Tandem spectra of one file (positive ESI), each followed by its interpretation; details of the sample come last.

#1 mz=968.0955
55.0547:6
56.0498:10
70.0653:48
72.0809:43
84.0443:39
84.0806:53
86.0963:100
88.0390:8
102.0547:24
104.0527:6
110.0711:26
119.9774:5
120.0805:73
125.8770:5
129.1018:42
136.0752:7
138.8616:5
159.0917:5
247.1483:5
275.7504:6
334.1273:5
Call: Low-mass fragments fit 159.0917 C10H11N2+, 136.0752 C8H10NO+, 129.1018 C6H13N2O+, 120.0805 C8H10N+, 110.0711 C5H8N3+, 102.0547 C4H8NO2+, 88.0390 C3H6NO2+, 86.0963 C5H12N+, 84.0806 C5H10N+, 84.0443 C4H6NO+, 72.0809 C4H10N+, 70.0653 C4H8N+, 56.0498 C3H6N+, 55.0547 C4H7+. No formula scored well. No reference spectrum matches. Retention 6.0 min.

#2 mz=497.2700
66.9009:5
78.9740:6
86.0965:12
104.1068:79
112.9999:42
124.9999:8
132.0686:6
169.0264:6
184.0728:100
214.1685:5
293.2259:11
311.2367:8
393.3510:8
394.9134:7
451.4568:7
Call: Low-mass fragments fit 104.1068 C5H14NO+, 86.0965 C5H12N+. No formula scored well. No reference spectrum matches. Retention 6.6 min.

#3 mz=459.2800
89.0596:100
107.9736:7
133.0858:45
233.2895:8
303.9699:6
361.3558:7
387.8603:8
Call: Likely decaethylene glycol, OCCOCCOCCOCCOCCOCCOCCOCCOCCOCCO (C20H42O11, [M+H]+). Retention 7.7 min.
Peak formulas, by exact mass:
- 89.0596: C4H9O2+
- 133.0858: C6H13O3+
Structure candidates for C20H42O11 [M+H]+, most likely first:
- decaethylene glycol, OCCOCCOCCOCCOCCOCCOCCOCCOCCOCCO 0.75
- none of these 0.25

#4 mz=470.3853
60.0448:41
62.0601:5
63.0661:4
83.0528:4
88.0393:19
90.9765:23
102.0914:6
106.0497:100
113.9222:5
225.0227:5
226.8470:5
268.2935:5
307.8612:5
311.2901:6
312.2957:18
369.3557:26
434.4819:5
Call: Low-mass fragments fit 106.0497 C3H8NO3+, 102.0914 C5H12NO+, 88.0393 C3H6NO2+, 60.0448 C2H6NO+. No formula scored well. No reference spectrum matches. Retention 7.9 min.

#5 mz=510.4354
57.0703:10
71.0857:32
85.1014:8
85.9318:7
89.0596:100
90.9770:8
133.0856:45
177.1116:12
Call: Tentatively CCCCCCCCCCCCCCCOCCOCCOCCOCCOCCOCCO or a related isomer (C27H56O7, [M+NH4]+). Likely class: Organooxygen compounds. Retention 8.3 min.
Peak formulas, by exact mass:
- 57.0703: C4H9+
- 71.0857: C5H11+
- 85.1014: C6H13+
Structure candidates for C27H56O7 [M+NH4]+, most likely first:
- CCCCCCCCCCCCCCCOCCOCCOCCOCCOCCOCCO 0.65
- none of these 0.35

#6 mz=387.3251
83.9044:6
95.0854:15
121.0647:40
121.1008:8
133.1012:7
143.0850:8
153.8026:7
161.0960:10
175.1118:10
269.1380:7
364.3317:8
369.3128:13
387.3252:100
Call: Tentative composition C26H43O2+. Retention 8.5 min.
Peak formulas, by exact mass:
- 95.0854: C7H11+
- 121.0647: C8H9O+
- 121.1008: C9H13+
- 133.1012: C10H13+
- 143.0850: C11H11+
- 161.0960: C11H13O+
- 175.1118: C12H15O+
- 387.3252: precursor
Structure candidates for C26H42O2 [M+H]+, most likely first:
- CC(C)CCCCC1CCC2C3C(=O)C=C4CC(O)CCC4(C)C3CCC12C 0.50
- 1-Phenyl-1,3-eicosanedione, CCCCCCCCCCCCCCCCCC(=O)CC(=O)c1ccccc1 0.03
- none of these 0.47

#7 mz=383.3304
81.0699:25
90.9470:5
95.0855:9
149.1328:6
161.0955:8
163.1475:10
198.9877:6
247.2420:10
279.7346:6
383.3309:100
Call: Tentatively Cholest-4,6-Dien-3-One, CC(C)CCCC(C)C1CCC2C3C=CC4=CC(=O)CCC4(C)C3CCC12C (C27H42O, [M+H]+). Retention 9.7 min.
Peak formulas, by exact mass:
- 81.0699: C6H9+
- 95.0855: C7H11+
- 149.1328: C11H17+
- 161.0955: C11H13O+
- 163.1475: C12H19+
- 247.2420: C18H31+
- 383.3309: precursor
Structure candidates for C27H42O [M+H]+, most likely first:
- Cholest-4,6-Dien-3-One, CC(C)CCCC(C)C1CCC2C3C=CC4=CC(=O)CCC4(C)C3CCC12C 0.59
- 3,5-cholestadien-7-one, CC(C)CCCC(C)C1CCC2C3C(=O)C=C4C=CCCC4(C)C3CCC12C 0.20
- none of these 0.21

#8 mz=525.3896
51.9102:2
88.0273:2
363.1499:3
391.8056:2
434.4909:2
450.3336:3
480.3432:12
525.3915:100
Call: The ion is C32H54NaO4+. Another ion of the same compound would help confirm this. Retention 10.1 min.

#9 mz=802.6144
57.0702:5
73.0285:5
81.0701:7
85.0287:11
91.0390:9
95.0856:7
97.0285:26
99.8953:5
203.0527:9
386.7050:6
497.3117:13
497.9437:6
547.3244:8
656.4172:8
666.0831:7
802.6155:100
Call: Low-mass fragments fit 97.0285 C5H5O2+, 95.0856 C7H11+, 91.0390 C3H7O3+, 85.0287 C4H5O2+, 81.0701 C6H9+, 73.0285 C3H5O2+, 57.0702 C4H9+. No formula scored well. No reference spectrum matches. Retention 10.1 min.

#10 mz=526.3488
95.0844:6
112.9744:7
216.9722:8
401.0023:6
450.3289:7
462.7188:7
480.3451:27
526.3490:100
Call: Tentative composition C30H49NNaO5+. Another ion of the same compound would help confirm this. Retention 10.1 min.

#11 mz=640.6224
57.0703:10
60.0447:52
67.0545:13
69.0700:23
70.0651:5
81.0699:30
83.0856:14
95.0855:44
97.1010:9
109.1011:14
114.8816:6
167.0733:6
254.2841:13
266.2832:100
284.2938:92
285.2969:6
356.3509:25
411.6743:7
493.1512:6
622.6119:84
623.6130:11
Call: C40H82NO4+; most likely C40H81NO4 as [M+H]+. No structure assigned. Retention 11.7 min.
Peak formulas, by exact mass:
- 57.0703: C4H9+
- 60.0447: C2H6NO+
- 67.0545: C5H7+
- 69.0700: C5H9+
- 70.0651: C4H8N+
- 81.0699: C6H9+
- 83.0856: C6H11+
- 95.0855: C7H11+
- 97.1010: C7H13+
- 109.1011: C8H13+
- 254.2841: C17H36N+
- 266.2832: C18H36N+
- 284.2938: C18H38NO+
- 356.3509: C22H46NO2+
- 622.6119: C40H80NO3+

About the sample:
Organism: Mus musculus
Acquired on: Q Exactive
Preparation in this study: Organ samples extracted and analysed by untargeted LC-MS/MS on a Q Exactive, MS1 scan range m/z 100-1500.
Sample metadata: material: brain; sex: female
Study: ABX 3D Mouse Plates 22-28
MassIVE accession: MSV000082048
